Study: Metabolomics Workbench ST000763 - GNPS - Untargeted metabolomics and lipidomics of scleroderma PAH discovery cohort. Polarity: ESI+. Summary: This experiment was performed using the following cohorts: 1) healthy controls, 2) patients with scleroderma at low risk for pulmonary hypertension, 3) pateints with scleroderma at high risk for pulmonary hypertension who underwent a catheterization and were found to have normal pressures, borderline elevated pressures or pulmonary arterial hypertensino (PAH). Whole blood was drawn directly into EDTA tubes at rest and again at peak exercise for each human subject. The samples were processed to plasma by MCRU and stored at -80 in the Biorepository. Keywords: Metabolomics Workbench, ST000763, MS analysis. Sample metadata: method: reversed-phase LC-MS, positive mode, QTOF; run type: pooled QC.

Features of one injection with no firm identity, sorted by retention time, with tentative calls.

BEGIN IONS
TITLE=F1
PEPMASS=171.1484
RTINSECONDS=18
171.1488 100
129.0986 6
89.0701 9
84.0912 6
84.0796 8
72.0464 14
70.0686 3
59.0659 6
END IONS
Composition C9H19N2O+; not identified further. This scan alone may not settle the call.

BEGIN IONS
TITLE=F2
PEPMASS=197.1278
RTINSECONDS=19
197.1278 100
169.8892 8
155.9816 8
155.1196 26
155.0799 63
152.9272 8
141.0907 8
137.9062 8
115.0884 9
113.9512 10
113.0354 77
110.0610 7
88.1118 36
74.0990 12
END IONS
Ion formula probably C10H17N2O2+. This scan alone may not settle the call.

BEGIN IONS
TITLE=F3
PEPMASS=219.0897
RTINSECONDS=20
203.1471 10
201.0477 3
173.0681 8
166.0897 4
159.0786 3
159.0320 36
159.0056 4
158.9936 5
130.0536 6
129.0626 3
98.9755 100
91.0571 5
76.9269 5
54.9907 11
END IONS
Reads as metal adduct ion.

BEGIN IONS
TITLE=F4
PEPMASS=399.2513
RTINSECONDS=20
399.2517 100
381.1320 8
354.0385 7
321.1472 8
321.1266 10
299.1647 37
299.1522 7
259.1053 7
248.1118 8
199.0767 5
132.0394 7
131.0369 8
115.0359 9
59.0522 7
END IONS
Ion formula probably C18H40O7P+.

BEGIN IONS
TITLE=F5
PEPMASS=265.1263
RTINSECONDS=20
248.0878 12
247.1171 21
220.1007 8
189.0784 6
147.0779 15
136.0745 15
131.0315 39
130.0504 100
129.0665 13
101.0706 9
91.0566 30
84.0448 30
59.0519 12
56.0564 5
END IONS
Fragments with one fitting formula: 130.0504 C5H8NO3+, 101.0706 C4H9N2O+, 84.0448 C4H6NO+. Commonly read as 84.0448 (glutamate or glutamine fragment), though other structures fit.

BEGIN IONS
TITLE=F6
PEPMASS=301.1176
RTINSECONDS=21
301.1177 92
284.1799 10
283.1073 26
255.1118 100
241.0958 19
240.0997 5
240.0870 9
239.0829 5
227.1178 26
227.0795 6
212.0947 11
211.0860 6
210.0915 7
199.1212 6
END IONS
Likely formula C16H16N2O4 ([M+H]+, ion C16H17N2O4+).
Peaks: 210.0915 C14H12NO+ loss of C2H5NO3 | 211.0860 C13H11N2O+ loss of C3H6O3 | 212.0947 C13H12N2O+• | 227.1178 C14H15N2O+ loss of C2H2O3 | 239.0829 C14H11N2O2+ loss of C2H6O2 | 241.0958 C14H13N2O2+ loss of C2H4O2 | 255.1118 C15H15N2O2+ loss of CH2O2 | 283.1073 C16H15N2O3+ loss of H2O | 301.1177 precursor

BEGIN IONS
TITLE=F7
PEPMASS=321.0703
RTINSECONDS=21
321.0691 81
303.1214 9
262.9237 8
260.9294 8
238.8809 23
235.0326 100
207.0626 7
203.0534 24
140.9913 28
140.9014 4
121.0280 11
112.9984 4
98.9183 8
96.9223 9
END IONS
Tentatively Fenofibric acid, CC(C)(Oc1ccc(C(=O)c2ccc(Cl)cc2)cc1)C(=O)O (C17H15ClO4, [M+H]+). What was isolated is the M+2 isotope of that ion.

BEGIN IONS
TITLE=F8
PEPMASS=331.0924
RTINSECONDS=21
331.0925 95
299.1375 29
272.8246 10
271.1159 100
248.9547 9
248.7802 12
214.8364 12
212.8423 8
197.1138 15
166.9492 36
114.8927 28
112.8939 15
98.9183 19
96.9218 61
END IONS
Ion formula probably C19H16NaO4+. Another ion of the same compound would help confirm this. Much of the strong signal is not assigned to this ion.

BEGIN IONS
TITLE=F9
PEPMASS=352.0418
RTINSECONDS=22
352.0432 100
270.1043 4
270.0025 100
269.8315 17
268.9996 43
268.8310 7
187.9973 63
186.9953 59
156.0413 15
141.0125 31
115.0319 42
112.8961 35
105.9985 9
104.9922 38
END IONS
Composition C14H14N3O4S2+; not identified further. Likely class: Benzothiazines.
Peaks: 115.0319 C4H7N2S+ | 141.0125 C5H5N2OS+ | 156.0413 C5H6N3O3+ | 352.0432 precursor

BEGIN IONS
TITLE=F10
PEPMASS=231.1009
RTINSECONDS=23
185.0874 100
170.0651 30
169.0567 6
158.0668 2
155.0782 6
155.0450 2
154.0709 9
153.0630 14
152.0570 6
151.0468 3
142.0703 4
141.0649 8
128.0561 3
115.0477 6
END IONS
Composition C14H15O3+; not identified further. This scan alone may not settle the call. Much of the strong signal is not assigned to this ion.

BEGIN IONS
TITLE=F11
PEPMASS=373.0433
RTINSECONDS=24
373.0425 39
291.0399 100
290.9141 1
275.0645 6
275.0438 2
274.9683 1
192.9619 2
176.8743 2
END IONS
Ion formula probably C16H12F2N2NaO3S+. Another ion of the same compound would help confirm this.
Peaks: 291.0399 C14H9F2N2OS+ loss of C2H3NaO2 | 373.0425 precursor

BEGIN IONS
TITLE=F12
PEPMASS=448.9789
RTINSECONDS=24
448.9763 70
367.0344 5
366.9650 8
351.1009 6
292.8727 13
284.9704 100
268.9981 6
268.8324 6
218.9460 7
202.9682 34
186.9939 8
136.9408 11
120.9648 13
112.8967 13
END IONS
Reads as inorganic or metal-containing ion.

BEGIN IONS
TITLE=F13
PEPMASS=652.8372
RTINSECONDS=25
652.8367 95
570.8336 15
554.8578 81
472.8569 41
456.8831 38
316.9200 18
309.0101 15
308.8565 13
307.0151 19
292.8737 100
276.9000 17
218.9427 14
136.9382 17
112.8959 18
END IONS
Reads as inorganic or metal-containing ion.

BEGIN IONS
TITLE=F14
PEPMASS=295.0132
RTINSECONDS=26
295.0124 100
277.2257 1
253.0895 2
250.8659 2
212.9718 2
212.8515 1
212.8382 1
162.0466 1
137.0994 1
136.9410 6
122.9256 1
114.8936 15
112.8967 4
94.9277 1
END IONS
Reads as inorganic or metal-containing ion.

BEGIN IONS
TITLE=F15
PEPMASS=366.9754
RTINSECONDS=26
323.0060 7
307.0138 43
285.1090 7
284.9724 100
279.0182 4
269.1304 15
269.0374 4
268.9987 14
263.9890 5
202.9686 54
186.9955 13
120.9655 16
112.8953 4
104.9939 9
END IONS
Reads as inorganic or metal-containing ion.

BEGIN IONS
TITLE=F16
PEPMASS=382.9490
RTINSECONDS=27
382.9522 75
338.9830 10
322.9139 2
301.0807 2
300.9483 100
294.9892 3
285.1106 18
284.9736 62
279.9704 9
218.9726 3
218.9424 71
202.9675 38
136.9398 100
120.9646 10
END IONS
Reads as inorganic or metal-containing ion.

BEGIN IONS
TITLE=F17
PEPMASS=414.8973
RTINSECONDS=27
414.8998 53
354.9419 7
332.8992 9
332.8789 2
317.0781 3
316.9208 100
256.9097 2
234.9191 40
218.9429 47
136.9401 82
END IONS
Reads as inorganic or metal-containing ion.

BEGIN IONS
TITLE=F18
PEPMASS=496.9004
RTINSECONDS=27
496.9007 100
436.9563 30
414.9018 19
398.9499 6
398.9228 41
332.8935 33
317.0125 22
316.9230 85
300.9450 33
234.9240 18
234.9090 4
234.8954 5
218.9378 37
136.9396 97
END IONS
Reads as inorganic or metal-containing ion.

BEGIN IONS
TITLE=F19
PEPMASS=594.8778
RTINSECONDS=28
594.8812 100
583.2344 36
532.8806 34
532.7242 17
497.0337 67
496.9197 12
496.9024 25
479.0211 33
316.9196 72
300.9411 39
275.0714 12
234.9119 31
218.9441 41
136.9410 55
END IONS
Reads as inorganic or metal-containing ion. This scan alone may not settle the call.

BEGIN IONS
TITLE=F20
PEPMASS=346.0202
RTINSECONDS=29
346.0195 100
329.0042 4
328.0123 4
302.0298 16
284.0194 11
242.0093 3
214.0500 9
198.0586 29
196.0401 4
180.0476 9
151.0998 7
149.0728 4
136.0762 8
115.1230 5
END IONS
Reads as metal adduct ion.

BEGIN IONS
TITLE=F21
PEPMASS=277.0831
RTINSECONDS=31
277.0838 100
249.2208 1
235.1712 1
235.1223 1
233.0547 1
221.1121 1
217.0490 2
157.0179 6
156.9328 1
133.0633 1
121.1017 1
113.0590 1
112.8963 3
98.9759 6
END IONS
Ion formula probably C16H14NaO3+. Another ion of the same compound would help confirm this.

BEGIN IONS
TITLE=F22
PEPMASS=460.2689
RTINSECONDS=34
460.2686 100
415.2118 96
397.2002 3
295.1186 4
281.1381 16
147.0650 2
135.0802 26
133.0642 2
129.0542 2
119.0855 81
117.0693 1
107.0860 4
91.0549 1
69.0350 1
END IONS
Ion formula probably C26H38NO6+.
Peaks: 119.0855 C9H11+ | 135.0802 C9H11O+ | 281.1381 C15H21O5+ | 415.2118 C24H31O6+ loss of C2H7N | 460.2686 precursor

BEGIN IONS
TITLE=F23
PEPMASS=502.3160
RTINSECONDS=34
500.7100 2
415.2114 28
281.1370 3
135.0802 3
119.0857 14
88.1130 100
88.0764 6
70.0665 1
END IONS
Candidate ion formulas, none certain: C29H44NO6+, score 0.62; C22H49NO9P+, score 0.10. If C29H44NO6+: fragments: 415.2114 C24H31O6+, 119.0857 C9H11+.

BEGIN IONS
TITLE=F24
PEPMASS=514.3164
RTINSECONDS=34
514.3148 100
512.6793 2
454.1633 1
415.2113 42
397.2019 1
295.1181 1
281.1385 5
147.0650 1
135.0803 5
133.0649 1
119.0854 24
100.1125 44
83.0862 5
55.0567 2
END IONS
Fragments with one fitting formula: 119.0854 C9H11+, 100.1125 C6H14N+, 83.0862 C6H11+. Candidate ion formulas, none certain: C30H44NO6+, score 0.46.

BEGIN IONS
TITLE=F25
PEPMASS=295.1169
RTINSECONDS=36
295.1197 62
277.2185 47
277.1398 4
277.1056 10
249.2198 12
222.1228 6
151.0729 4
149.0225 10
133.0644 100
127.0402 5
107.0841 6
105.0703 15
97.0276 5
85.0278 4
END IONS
Likely formula C15H18O6 ([M+H]+, ion C15H19O6+). This scan alone may not settle the call.
Peaks: 85.0278 C4H5O2+ | 97.0276 C5H5O2+ | 105.0703 C8H9+ | 133.0644 C9H9O+ | 149.0225 C8H5O3+ | 277.1056 C15H17O5+ loss of H2O | 295.1197 precursor

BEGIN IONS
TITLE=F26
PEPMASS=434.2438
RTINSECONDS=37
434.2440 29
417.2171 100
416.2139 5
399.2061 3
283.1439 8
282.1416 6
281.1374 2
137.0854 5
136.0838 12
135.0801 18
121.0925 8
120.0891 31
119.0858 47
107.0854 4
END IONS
Ion formula probably C26H32N3O3+. This scan alone may not settle the call.
Peaks: 107.0854 C8H11+ | 119.0858 C9H11+ | 135.0801 C9H11O+ | 283.1439 C17H19N2O2+ | 417.2171 C26H29N2O3+ loss of NH3 | 434.2440 precursor

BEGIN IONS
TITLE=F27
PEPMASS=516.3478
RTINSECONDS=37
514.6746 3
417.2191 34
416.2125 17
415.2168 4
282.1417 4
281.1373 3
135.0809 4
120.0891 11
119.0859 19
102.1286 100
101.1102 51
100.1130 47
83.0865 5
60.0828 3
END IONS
Fragments with one fitting formula: 119.0859 C9H11+, 102.1286 C6H16N+, 100.1130 C6H14N+.

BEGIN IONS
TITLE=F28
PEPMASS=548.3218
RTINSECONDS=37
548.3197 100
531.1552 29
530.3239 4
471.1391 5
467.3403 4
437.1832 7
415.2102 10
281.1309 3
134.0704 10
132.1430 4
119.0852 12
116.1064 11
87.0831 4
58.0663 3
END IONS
Fragments with one fitting formula: 119.0852 C9H11+, 58.0663 C3H8N+.

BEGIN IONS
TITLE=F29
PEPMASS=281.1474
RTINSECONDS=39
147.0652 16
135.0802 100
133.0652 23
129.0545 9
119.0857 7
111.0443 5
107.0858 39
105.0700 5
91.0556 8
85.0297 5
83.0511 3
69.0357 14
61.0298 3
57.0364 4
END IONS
Fragments with one fitting formula: 107.0858 C8H11+.
